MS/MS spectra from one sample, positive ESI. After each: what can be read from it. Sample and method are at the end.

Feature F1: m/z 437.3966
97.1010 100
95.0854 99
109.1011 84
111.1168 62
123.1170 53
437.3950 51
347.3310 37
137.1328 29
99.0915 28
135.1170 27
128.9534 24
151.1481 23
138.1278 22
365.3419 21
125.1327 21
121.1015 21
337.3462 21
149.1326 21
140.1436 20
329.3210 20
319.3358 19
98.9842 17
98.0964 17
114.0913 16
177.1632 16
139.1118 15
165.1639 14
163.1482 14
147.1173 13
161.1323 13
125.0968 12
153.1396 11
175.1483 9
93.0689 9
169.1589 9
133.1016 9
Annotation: Low-mass fragments fit 169.1589 C11H21O+, 165.1639 C12H21+, 163.1482 C12H19+, 161.1323 C12H17+, 151.1481 C11H19+, 149.1326 C11H17+, 147.1173 C11H15+, 140.1436 C9H18N+, 139.1118 C9H15O+, 138.1278 C9H16N+, 137.1328 C10H17+, 135.1170 C10H15+, 133.1016 C10H13+, 125.1327 C9H17+, 125.0968 C8H13O+, 123.1170 C9H15+, 121.1015 C9H13+, 114.0913 C6H12NO+, 111.1168 C8H15+, 109.1011 C8H13+, 99.0915 C5H11N2+, 98.0964 C6H12N+, 97.1010 C7H13+, 95.0854 C7H11+. tR 36.4 min.

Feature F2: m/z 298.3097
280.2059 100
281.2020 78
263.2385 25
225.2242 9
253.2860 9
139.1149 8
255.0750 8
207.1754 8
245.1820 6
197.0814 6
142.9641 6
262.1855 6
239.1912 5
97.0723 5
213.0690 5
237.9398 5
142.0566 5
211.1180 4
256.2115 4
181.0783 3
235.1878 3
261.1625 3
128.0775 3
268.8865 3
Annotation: Tentative composition C19H40NO+. Some main peaks are unassigned, so the spectrum may be mixed. tR 36.4 min.

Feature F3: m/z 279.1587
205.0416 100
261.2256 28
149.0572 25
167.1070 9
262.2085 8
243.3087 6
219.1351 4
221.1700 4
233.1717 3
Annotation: Composition C16H23O4+; not identified further. A better scan would help confirm this. Some main peaks are unassigned, so the spectrum may be mixed. tR 36.4 min.

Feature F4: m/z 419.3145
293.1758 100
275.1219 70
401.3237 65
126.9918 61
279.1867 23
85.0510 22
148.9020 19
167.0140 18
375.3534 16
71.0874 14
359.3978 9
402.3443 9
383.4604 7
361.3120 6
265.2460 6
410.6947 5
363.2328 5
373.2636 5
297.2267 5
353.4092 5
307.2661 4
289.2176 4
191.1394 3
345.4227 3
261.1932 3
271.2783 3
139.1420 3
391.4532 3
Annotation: Tentative composition C26H43O4+. Some main peaks are unassigned, so the spectrum may be mixed. tR 36.5 min.

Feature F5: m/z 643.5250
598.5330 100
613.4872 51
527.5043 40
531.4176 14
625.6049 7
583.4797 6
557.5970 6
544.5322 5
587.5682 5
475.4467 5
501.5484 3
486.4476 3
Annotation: Reads as inorganic or metal-containing ion. A better scan would help confirm this. tR 36.5 min.

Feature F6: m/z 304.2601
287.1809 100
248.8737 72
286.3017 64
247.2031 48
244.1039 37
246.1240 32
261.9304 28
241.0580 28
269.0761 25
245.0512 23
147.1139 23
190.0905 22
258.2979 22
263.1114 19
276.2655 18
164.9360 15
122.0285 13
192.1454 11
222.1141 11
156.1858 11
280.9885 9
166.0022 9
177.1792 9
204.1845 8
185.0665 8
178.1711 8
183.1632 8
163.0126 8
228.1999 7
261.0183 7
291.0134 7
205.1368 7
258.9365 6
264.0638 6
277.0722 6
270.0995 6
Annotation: Composition C18H35NNaO+; not identified further. This ion alone may not settle the call. Some main peaks are unassigned, so the spectrum may be mixed. tR 36.5 min.

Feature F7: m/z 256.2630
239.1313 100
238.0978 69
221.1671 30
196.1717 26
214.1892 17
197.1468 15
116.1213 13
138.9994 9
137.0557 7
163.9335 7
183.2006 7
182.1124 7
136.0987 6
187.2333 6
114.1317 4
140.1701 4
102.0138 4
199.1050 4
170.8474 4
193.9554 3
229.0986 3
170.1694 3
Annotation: Tentative composition C16H34NO+. Some main peaks are unassigned, so the spectrum may be mixed. tR 36.6 min.

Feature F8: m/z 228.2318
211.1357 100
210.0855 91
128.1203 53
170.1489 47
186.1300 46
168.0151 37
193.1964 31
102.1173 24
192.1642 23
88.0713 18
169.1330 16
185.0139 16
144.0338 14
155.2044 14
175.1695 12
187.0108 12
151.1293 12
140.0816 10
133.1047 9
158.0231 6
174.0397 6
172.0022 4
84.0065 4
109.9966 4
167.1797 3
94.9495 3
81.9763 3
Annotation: Tentative composition C14H30NO+. May be an in-source fragment. Some main peaks are unassigned, so the spectrum may be mixed. tR 36.7 min.

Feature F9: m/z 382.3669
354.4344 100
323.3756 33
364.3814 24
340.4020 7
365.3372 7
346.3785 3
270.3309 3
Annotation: Tentative composition C24H48NO2+. A better scan would help confirm this. Some main peaks are unassigned, so the spectrum may be mixed. tR 36.7 min.

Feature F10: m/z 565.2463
509.1852 100 C25H35O7P2+
223.0520 70 C11H12O3P+
279.1145 63 C15H20O3P+
453.1227 63 C21H27O7P2+
271.2060 44 C19H27O+
215.1433 35 C15H19O+
565.2480 33 C29H43O7P2+ (precursor)
335.1772 23 C19H28O3P+
397.0603 13 C17H19O7P2+
377.0916 11 C15H23O7P2+
159.0807 11 C11H11O+
297.1251 8 C15H22O4P+
213.1641 8 C16H21+
241.0629 8 C11H14O4P+
193.0416 7
243.1746 7 C17H23O+
175.0157 4
231.0783 3
Annotation: Tentative composition C29H43O7P2+. tR 36.7 min.

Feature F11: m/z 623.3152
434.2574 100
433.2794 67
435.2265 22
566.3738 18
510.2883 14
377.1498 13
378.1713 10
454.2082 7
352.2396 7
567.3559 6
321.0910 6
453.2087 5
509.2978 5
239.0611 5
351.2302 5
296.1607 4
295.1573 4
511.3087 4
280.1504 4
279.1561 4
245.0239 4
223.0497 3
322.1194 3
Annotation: Likely formula C33H50O7P2 ([M+H]+, ion C33H51O7P2+). The selected precursor is its M+2 isotope peak. tR 36.8 min.

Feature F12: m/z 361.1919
361.1928 100 C21H30O3P+ (precursor)
305.1302 86 C17H22O3P+
249.0679 24 C13H14O3P+
Annotation: Tentative composition C21H30O3P+. Likely class: Benzene and substituted derivatives. tR 36.8 min.
Candidates for C21H29O3P [M+H]+, with the chance of each: 19% CC(C)(C)c1ccc(OP(C)(=O)Oc2ccc(C(C)(C)C)cc2)cc1; 3% CC(C)(C)c1ccccc1OP(C)(=O)Oc1ccccc1C(C)(C)C (in silico); 78% not listed

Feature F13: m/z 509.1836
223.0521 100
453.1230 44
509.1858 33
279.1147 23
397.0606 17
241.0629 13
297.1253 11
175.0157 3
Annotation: Reads as metal adduct ion. tR 36.8 min.

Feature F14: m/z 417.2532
361.1931 100 C21H30O3P+
417.2560 15 C25H38O3P+ (precursor)
305.1303 13 C17H22O3P+
Annotation: Likely formula C25H37O3P ([M+H]+, ion C25H38O3P+). Likely class: Benzene and substituted derivatives. A better scan would help confirm this. tR 37.2 min.
Candidates for C25H37O3P [M+H]+, with the chance of each: 6% CC(C)(C)c1ccc(OP(C)(=O)Oc2ccc(C(C)(C)C)cc2C(C)(C)C)cc1 (in silico); 4% Cc1ccc(OP(O)Oc2ccc(C(C)(C)C)cc2C(C)(C)C)c(C(C)(C)C)c1; 3% Cc1cc(C(C)(C)C)ccc1OP(O)Oc1ccc(C(C)(C)C)cc1C(C)(C)C; 87% not listed

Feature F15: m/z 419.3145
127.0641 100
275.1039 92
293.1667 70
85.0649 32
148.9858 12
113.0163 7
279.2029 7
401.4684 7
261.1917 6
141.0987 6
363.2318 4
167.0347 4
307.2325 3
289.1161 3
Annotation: Composition C26H43O4+; not identified further. A better scan would help confirm this. Some main peaks are unassigned, so the spectrum may be mixed. tR 37.5 min.

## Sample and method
Organism: Homo sapiens
Mass spectrometer: LTQ Orbitrap Velos
Study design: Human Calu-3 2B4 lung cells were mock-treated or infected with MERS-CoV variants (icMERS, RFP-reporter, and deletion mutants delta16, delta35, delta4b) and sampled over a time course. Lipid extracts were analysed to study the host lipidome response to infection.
Time: 12 hours
Treatment: MERS-CoV delta4b mutant infection
Method: lipidomics, positive mode
Material: Calu-3 2B4 cells
Project: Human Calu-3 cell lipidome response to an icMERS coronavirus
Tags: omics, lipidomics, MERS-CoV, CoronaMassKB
